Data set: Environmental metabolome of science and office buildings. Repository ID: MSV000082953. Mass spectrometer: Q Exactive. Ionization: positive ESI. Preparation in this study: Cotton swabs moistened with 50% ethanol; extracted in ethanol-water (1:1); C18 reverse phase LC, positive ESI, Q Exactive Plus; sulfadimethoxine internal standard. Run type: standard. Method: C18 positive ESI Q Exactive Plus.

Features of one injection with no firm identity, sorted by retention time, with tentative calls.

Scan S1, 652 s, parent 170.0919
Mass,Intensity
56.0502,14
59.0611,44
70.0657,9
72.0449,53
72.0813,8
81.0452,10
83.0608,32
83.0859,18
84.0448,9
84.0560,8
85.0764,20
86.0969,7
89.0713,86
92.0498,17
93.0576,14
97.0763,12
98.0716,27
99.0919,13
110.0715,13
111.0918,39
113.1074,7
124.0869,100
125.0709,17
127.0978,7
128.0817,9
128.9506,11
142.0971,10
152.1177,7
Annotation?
Precursor loses CO to 142.0971, CH3NO to 125.0709, CH2O2 to 124.0869, C2H4O2 to 110.0715. Ranked ion formulas (unconfirmed): C7H12N3O2+ 0.73. The first would be C7H11N3O2 as [M+H]+. If C7H12N3O2+: fragment formulas: 142.0971 C6H12N3O+, 128.0817 C5H10N3O+, 125.0709 C6H9N2O+, 124.0869 C6H10N3+, 111.0918 C6H11N2+, 110.0715 C5H8N3+, 99.0919 C5H11N2+, 98.0716 C4H8N3+, 97.0763 C5H9N2+, 92.0498 C6H6N+, 89.0713 C3H9N2O+, 86.0969 C5H12N+, 85.0764 C4H9N2+, 84.0560 C3H6N3+, 84.0448 C4H6NO+, 83.0859 C6H11+, 83.0608 C4H7N2+, 81.0452 C4H5N2+, 72.0813 C4H10N+, 72.0449 C3H6NO+, 70.0657 C4H8N+, 59.0611 C2H7N2+, 56.0502 C3H6N+. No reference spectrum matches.

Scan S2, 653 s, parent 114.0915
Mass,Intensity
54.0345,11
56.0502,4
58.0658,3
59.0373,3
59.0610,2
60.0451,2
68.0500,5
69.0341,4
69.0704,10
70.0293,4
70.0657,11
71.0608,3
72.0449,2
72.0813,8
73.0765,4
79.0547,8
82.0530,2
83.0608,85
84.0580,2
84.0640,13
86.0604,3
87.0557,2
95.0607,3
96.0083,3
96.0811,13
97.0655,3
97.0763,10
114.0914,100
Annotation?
Ion C6H12NO+, likely [M+H]+ of C6H11NO; structure open.

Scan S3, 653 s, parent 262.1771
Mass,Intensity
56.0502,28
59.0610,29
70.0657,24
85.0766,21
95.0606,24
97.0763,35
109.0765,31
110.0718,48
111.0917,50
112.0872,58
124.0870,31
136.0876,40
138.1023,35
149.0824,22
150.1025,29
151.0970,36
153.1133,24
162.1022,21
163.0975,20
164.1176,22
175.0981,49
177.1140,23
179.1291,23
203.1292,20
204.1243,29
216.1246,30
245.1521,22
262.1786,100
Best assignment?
Ion formula probably C14H25NNaO2+. Another ion of the same compound would help confirm this.

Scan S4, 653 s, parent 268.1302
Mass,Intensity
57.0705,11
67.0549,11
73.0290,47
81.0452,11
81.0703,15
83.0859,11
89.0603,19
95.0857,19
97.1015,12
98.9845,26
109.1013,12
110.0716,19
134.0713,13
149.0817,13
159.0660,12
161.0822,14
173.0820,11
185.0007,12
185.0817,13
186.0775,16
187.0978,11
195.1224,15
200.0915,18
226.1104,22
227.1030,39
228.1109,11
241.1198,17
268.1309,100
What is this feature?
Precursor loses HCN to 241.1198. Small ions: 161.0822 C8H9N4+, 134.0713 C7H8N3+, 110.0716 C5H8N3+, 109.1013 C8H13+, 97.1015 C7H13+, 95.0857 C7H11+, 89.0603 C4H9O2+, 83.0859 C6H11+, 81.0703 C6H9+, 81.0452 C4H5N2+, 73.0290 C3H5O2+, 67.0549 C5H7+, 57.0705 C4H9+. No formula scored well. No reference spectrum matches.

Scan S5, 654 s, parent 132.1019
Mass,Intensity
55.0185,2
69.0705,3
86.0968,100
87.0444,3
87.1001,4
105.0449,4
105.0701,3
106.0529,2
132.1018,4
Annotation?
Tentatively Leucine, CC(C)CC(N)C(=O)O or a related isomer (C6H13NO2, [M+H]+).
Ranked candidates for C6H13NO2 [M+H]+: Leucine, CC(C)CC(N)C(=O)O (0.53) | Isoleucine, CCC(C)C(N)C(=O)O (0.05) | other (0.42)
Assigned peaks: 132.1018 = C6H14NO2+ (precursor) | 86.0968 = C5H12N+ loss of CH2O2

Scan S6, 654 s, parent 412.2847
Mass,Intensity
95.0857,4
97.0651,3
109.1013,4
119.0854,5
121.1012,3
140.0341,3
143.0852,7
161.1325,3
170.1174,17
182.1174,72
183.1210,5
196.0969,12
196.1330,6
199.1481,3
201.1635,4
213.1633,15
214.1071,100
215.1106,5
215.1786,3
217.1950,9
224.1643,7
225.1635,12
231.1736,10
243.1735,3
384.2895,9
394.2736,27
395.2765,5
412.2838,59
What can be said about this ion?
The ion is C26H38NO3+. Class: Prenol lipids.
Assigned peaks: 412.2838 = C26H38NO3+ (precursor) | 394.2736 = C26H36NO2+ loss of H2O | 384.2895 = C25H38NO2+ loss of CO | 225.1635 = C17H21+ loss of C9H17NO3 | 224.1643 = C13H22NO2+ loss of C13H16O | 217.1950 = C16H25+ loss of C10H13NO3 | 213.1633 = C16H21+ loss of C10H17NO3 | 201.1635 = C15H21+ | 196.1330 = C11H18NO2+ | 196.0969 = C10H14NO3+ | 182.1174 = C10H16NO2+ | 170.1174 = C9H16NO2+ | 143.0852 = C11H11+ | 119.0854 = C9H11+ | 109.1013 = C8H13+ | 95.0857 = C7H11+

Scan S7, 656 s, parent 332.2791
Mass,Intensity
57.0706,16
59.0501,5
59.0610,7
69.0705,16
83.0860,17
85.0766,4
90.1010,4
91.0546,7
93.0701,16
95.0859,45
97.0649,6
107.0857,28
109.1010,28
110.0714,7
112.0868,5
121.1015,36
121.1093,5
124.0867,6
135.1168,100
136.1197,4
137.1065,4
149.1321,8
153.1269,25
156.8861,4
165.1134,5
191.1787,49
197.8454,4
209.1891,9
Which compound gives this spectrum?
Ion C18H38NO4+, likely [M+NH4]+ of C18H34O4; structure open.
Ranked candidates for C18H34O4 [M+NH4]+: CC(C)CC(C)(C#CC(C)(CC(C)C)OCCO)OCCO (0.18) | other (0.82)
Assigned peaks: 165.1134 = C7H17O4+ loss of C11H21N | 153.1269 = C10H17O+ loss of C8H21NO3 | 149.1321 = C11H17+ loss of C7H21NO4 | 135.1168 = C10H15+ loss of C8H23NO4 | 121.1015 = C9H13+ | 109.1010 = C8H13+ | 107.0857 = C8H11+ | 97.0649 = C6H9O+ | 95.0859 = C7H11+ | 93.0701 = C7H9+ | 91.0546 = C7H7+ | 83.0860 = C6H11+ | 69.0705 = C5H9+ | 59.0501 = C3H7O+ | 57.0706 = C4H9+

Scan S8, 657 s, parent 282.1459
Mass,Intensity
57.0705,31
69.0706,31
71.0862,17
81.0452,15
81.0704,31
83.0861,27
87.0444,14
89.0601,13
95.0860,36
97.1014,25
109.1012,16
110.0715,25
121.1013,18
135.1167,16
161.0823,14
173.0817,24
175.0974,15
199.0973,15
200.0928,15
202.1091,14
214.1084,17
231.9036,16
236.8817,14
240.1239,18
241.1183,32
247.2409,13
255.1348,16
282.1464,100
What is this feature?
Precursor loses HCN to 255.1348. Small ions: 161.0823 C8H9N4+, 135.1167 C10H15+, 121.1013 C9H13+, 110.0715 C5H8N3+, 109.1012 C8H13+, 97.1014 C7H13+, 95.0860 C7H11+, 89.0601 C4H9O2+, 87.0444 C4H7O2+, 83.0861 C6H11+, 81.0704 C6H9+, 81.0452 C4H5N2+, 71.0862 C5H11+, 69.0706 C5H9+, 57.0705 C4H9+. No formula scored well. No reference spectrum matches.

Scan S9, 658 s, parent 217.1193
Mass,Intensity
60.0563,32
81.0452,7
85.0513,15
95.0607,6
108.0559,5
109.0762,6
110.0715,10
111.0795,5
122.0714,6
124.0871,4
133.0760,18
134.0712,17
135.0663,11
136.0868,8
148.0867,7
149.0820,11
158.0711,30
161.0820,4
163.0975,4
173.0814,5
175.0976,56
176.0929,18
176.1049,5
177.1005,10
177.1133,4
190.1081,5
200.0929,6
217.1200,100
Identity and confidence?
Ion formula probably C10H13N6+.
Assigned peaks: 217.1200 = C10H13N6+ (precursor) | 200.0929 = C10H10N5+ loss of NH3 | 190.1081 = C9H12N5+ loss of HCN | 176.0929 = C8H10N5+ loss of C2H3N | 175.0976 = C9H11N4+ loss of CH2N2 | 163.0975 = C8H11N4+ loss of C2H2N2 | 161.0820 = C8H9N4+ loss of C2H4N2 | 158.0711 = C9H8N3+ loss of CH5N3 | 149.0820 = C7H9N4+ loss of C3H4N2 | 148.0867 = C8H10N3+ loss of C2H3N3 | 136.0868 = C7H10N3+ loss of C3H3N3 | 135.0663 = C6H7N4+ loss of C4H6N2 | 134.0712 = C7H8N3+ loss of C3H5N3 | 133.0760 = C8H9N2+ loss of C2H4N4 | 124.0871 = C6H10N3+ loss of C4H3N3 | 122.0714 = C6H8N3+ loss of C4H5N3 | 110.0715 = C5H8N3+ loss of C5H5N3 | 109.0762 = C6H9N2+ loss of C4H4N4 | 108.0559 = C5H6N3+ loss of C5H7N3 | 95.0607 = C5H7N2+ loss of C5H6N4 | 81.0452 = C4H5N2+ loss of C6H8N4

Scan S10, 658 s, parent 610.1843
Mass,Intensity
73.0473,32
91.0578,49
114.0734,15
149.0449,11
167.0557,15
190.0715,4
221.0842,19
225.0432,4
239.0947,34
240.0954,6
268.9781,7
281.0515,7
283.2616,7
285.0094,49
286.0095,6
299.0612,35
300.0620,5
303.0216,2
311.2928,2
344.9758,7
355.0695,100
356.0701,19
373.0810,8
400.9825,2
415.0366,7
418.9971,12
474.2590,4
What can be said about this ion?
Likely siloxane background ion.

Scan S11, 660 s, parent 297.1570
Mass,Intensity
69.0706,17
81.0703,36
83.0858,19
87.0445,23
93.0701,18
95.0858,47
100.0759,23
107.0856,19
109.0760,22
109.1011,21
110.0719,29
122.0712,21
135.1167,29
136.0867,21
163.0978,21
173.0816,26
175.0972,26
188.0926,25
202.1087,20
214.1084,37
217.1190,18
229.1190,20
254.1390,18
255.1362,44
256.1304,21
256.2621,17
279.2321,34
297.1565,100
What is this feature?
Ion formula probably C13H21N4O4+. The call may need more than this one scan.
Assigned peaks: 297.1565 = C13H21N4O4+ (precursor) | 256.1304 = C11H18N3O4+ loss of C2H3N | 229.1190 = C10H17N2O4+ loss of C3H4N2 | 217.1190 = C9H17N2O4+ loss of C4H4N2 | 214.1084 = C10H16NO4+ loss of C3H5N3 | 202.1087 = C9H16NO4+ loss of C4H5N3 | 188.0926 = C8H14NO4+ loss of C5H7N3 | 173.0816 = C8H13O4+ loss of C5H8N4 | 163.0978 = C8H11N4+ loss of C5H10O4 | 136.0867 = C7H10N3+ loss of C6H11NO4 | 135.1167 = C10H15+ loss of C3H6N4O4 | 122.0712 = C6H8N3+ loss of C7H13NO4 | 110.0719 = C5H8N3+ loss of C8H13NO4 | 109.1011 = C8H13+ loss of C5H8N4O4 | 109.0760 = C6H9N2+ loss of C7H12N2O4 | 107.0856 = C8H11+ loss of C5H10N4O4 | 100.0759 = C5H10NO+ loss of C8H11N3O3 | 95.0858 = C7H11+ | 93.0701 = C7H9+ | 87.0445 = C4H7O2+ | 83.0858 = C6H11+ | 81.0703 = C6H9+ | 69.0706 = C5H9+

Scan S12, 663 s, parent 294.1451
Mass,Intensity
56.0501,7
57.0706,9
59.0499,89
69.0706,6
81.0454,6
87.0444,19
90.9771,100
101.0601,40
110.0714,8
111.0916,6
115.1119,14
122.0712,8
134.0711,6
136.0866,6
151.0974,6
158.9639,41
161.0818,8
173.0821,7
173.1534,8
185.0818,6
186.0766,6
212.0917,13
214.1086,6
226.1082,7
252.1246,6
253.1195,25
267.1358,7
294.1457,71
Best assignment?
Small ions: 136.0866 C7H10N3+, 134.0711 C7H8N3+, 122.0712 C6H8N3+, 115.1119 C7H15O+, 111.0916 C6H11N2+, 110.0714 C5H8N3+, 101.0601 C5H9O2+, 87.0444 C4H7O2+, 81.0454 C4H5N2+, 69.0706 C5H9+, 59.0499 C3H7O+, 56.0501 C3H6N+. No formula scored well. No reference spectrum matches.

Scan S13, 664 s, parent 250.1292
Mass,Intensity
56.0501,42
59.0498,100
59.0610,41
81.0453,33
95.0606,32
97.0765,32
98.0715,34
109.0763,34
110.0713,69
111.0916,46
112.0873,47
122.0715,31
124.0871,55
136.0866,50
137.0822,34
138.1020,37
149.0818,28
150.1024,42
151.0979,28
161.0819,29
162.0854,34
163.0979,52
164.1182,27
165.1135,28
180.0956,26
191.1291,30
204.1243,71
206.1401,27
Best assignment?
Ion formula probably C11H16N5O2+.
Ranked candidates for C11H15N5O2 [M+H]+: O=C(O)C(Cc1cnc[nH]1)NCCc1cnc[nH]1 (in silico) (0.15) | other (0.85)
Assigned peaks: 206.1401 = C10H16N5+ loss of CO2 | 204.1243 = C10H14N5+ loss of CH2O2 | 191.1291 = C10H15N4+ loss of CHNO2 | 165.1135 = C8H13N4+ loss of C3H3NO2 | 164.1182 = C9H14N3+ loss of C2H2N2O2 | 163.0979 = C8H11N4+ loss of C3H5NO2 | 161.0819 = C8H9N4+ loss of C3H7NO2 | 151.0979 = C7H11N4+ loss of C4H5NO2 | 150.1024 = C8H12N3+ loss of C3H4N2O2 | 149.0818 = C7H9N4+ loss of C4H7NO2 | 138.1020 = C7H12N3+ loss of C4H4N2O2 | 137.0822 = C6H9N4+ loss of C5H7NO2 | 136.0866 = C7H10N3+ loss of C4H6N2O2 | 124.0871 = C6H10N3+ loss of C5H6N2O2 | 122.0715 = C6H8N3+ loss of C5H8N2O2 | 112.0873 = C5H10N3+ loss of C6H6N2O2 | 111.0916 = C6H11N2+ loss of C5H5N3O2 | 110.0713 = C5H8N3+ loss of C6H8N2O2 | 109.0763 = C6H9N2+ loss of C5H7N3O2 | 98.0715 = C4H8N3+ loss of C7H8N2O2 | 97.0765 = C5H9N2+ loss of C6H7N3O2 | 95.0606 = C5H7N2+ loss of C6H9N3O2 | 81.0453 = C4H5N2+ loss of C7H11N3O2 | 59.0610 = C2H7N2+ loss of C9H9N3O2 | 59.0498 = C3H7O+ loss of C8H9N5O | 56.0501 = C3H6N+ loss of C8H10N4O2

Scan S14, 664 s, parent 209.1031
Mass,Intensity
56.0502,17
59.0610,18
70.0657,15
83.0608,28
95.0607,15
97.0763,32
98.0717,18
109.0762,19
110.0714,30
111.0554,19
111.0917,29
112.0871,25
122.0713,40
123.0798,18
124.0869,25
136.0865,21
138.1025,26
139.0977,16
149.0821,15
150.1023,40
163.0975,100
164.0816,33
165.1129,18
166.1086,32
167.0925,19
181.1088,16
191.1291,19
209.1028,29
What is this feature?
Ion formula probably C9H13N4O2+.
Assigned peaks: 209.1028 = C9H13N4O2+ (precursor) | 181.1088 = C8H13N4O+ loss of CO | 167.0925 = C7H11N4O+ loss of C2H2O | 165.1129 = C8H13N4+ loss of CO2 | 164.0816 = C8H10N3O+ loss of CH3NO | 163.0975 = C8H11N4+ loss of CH2O2 | 150.1023 = C8H12N3+ loss of CHNO2 | 149.0821 = C7H9N4+ loss of C2H4O2 | 139.0977 = C6H11N4+ loss of C3H2O2 | 138.1025 = C7H12N3+ loss of C2HNO2 | 136.0865 = C7H10N3+ loss of C2H3NO2 | 124.0869 = C6H10N3+ loss of C3H3NO2 | 122.0713 = C6H8N3+ loss of C3H5NO2 | 112.0871 = C5H10N3+ loss of C4H3NO2 | 111.0917 = C6H11N2+ loss of C3H2N2O2 | 111.0554 = C5H7N2O+ loss of C4H6N2O | 110.0714 = C5H8N3+ loss of C4H5NO2 | 109.0762 = C6H9N2+ loss of C3H4N2O2 | 98.0717 = C4H8N3+ loss of C5H5NO2 | 97.0763 = C5H9N2+ loss of C4H4N2O2 | 95.0607 = C5H7N2+ loss of C4H6N2O2 | 83.0608 = C4H7N2+ loss of C5H6N2O2 | 70.0657 = C4H8N+ loss of C5H5N3O2 | 59.0610 = C2H7N2+ loss of C7H6N2O2 | 56.0502 = C3H6N+ loss of C6H7N3O2

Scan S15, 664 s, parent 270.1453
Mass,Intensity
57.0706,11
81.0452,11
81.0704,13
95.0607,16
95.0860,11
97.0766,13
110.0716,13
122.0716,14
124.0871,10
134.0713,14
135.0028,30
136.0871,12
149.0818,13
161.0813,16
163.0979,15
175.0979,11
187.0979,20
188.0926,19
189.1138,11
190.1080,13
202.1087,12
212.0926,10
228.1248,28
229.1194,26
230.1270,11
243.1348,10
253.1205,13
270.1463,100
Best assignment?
Precursor loses NH3 to 253.1205, HCN to 243.1348, C6H10O4 to 124.0871. Small ions: 163.0979 C8H11N4+, 161.0813 C7H13O4+, 136.0871 C7H10N3+, 134.0713 C7H8N3+, 124.0871 C6H10N3+, 122.0716 C6H8N3+, 110.0716 C5H8N3+, 97.0766 C5H9N2+, 95.0860 C7H11+, 95.0607 C5H7N2+, 81.0704 C6H9+, 81.0452 C4H5N2+, 57.0706 C4H9+. No formula scored well. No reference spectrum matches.

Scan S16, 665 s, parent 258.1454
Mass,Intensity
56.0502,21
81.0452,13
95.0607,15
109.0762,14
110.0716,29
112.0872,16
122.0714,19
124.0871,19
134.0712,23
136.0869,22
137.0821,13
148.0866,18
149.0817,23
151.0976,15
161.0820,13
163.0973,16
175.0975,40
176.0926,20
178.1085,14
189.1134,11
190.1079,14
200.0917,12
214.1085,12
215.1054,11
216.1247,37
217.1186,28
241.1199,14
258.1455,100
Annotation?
Ion formula probably C12H16N7+. Another ion of the same compound would help confirm this.
Assigned peaks: 258.1455 = C12H16N7+ (precursor) | 241.1199 = C12H13N6+ loss of NH3 | 216.1247 = C11H14N5+ loss of CH2N2 | 214.1085 = C11H12N5+ loss of CH4N2 | 189.1134 = C10H13N4+ loss of C2H3N3 | 178.1085 = C8H12N5+ loss of C4H4N2 | 176.0926 = C8H10N5+ loss of C4H6N2 | 175.0975 = C9H11N4+ loss of C3H5N3 | 163.0973 = C8H11N4+ loss of C4H5N3 | 161.0820 = C8H9N4+ loss of C4H7N3 | 151.0976 = C7H11N4+ loss of C5H5N3 | 149.0817 = C7H9N4+ loss of C5H7N3 | 148.0866 = C8H10N3+ loss of C4H6N4 | 137.0821 = C6H9N4+ loss of C6H7N3 | 136.0869 = C7H10N3+ loss of C5H6N4 | 134.0712 = C7H8N3+ loss of C5H8N4 | 124.0871 = C6H10N3+ loss of C6H6N4 | 122.0714 = C6H8N3+ loss of C6H8N4 | 112.0872 = C5H10N3+ loss of C7H6N4 | 110.0716 = C5H8N3+ loss of C7H8N4 | 109.0762 = C6H9N2+ loss of C6H7N5 | 95.0607 = C5H7N2+ loss of C7H9N5 | 81.0452 = C4H5N2+ loss of C8H11N5 | 56.0502 = C3H6N+

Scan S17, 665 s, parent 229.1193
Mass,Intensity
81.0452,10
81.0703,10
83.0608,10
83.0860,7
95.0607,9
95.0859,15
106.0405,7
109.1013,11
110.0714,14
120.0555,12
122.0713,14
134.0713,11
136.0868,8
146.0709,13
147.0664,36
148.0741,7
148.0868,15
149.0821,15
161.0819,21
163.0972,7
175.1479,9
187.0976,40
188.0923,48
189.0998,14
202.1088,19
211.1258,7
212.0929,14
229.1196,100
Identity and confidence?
Ion formula probably C11H13N6+.
Assigned peaks: 229.1196 = C11H13N6+ (precursor) | 212.0929 = C11H10N5+ loss of NH3 | 202.1088 = C10H12N5+ loss of HCN | 187.0976 = C10H11N4+ loss of CH2N2 | 163.0972 = C8H11N4+ loss of C3H2N2 | 161.0819 = C8H9N4+ loss of C3H4N2 | 149.0821 = C7H9N4+ loss of C4H4N2 | 148.0868 = C8H10N3+ loss of C3H3N3 | 148.0741 = C7H8N4+• | 147.0664 = C7H7N4+ loss of C4H6N2 | 146.0709 = C8H8N3+ loss of C3H5N3 | 136.0868 = C7H10N3+ loss of C4H3N3 | 134.0713 = C7H8N3+ loss of C4H5N3 | 122.0713 = C6H8N3+ loss of C5H5N3 | 120.0555 = C6H6N3+ loss of C5H7N3 | 110.0714 = C5H8N3+ loss of C6H5N3 | 106.0405 = C5H4N3+ loss of C6H9N3 | 95.0859 = C7H11+ loss of C4H2N6 | 95.0607 = C5H7N2+ loss of C6H6N4 | 83.0608 = C4H7N2+ loss of C7H6N4 | 81.0703 = C6H9+ loss of C5H4N6 | 81.0452 = C4H5N2+ loss of C7H8N4

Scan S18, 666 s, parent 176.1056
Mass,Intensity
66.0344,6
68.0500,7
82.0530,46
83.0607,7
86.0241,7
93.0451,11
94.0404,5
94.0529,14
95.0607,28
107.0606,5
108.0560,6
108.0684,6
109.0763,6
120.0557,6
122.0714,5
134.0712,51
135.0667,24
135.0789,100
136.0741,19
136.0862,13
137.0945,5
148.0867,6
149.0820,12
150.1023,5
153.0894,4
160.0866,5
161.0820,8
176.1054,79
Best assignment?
Small ions: 148.0867 C8H10N3+, 135.0667 C6H7N4+, 134.0712 C7H8N3+, 122.0714 C6H8N3+, 120.0557 C6H6N3+, 109.0763 C6H9N2+, 108.0560 C5H6N3+, 68.0500 C4H6N+, 66.0344 C4H4N+. No formula scored well. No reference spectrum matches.

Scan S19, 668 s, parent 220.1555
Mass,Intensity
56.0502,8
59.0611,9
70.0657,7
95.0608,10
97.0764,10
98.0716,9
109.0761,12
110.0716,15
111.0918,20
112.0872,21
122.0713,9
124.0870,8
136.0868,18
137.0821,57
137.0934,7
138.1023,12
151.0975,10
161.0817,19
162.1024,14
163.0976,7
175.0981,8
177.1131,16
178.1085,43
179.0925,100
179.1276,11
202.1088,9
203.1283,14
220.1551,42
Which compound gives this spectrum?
Ion formula probably C11H18N5+.
Assigned peaks: 220.1551 = C11H18N5+ (precursor) | 178.1085 = C8H12N5+ loss of C3H6 | 175.0981 = C9H11N4+ loss of C2H7N | 163.0976 = C8H11N4+ loss of C3H7N | 162.1024 = C9H12N3+ loss of C2H6N2 | 161.0817 = C8H9N4+ loss of C3H9N | 151.0975 = C7H11N4+ loss of C4H7N | 138.1023 = C7H12N3+ loss of C4H6N2 | 137.0821 = C6H9N4+ loss of C5H9N | 136.0868 = C7H10N3+ loss of C4H8N2 | 124.0870 = C6H10N3+ loss of C5H8N2 | 122.0713 = C6H8N3+ loss of C5H10N2 | 112.0872 = C5H10N3+ loss of C6H8N2 | 111.0918 = C6H11N2+ loss of C5H7N3 | 110.0716 = C5H8N3+ loss of C6H10N2 | 109.0761 = C6H9N2+ loss of C5H9N3 | 98.0716 = C4H8N3+ loss of C7H10N2 | 97.0764 = C5H9N2+ loss of C6H9N3 | 95.0608 = C5H7N2+ loss of C6H11N3 | 70.0657 = C4H8N+ loss of C7H10N4 | 59.0611 = C2H7N2+ loss of C9H11N3 | 56.0502 = C3H6N+ loss of C8H12N4
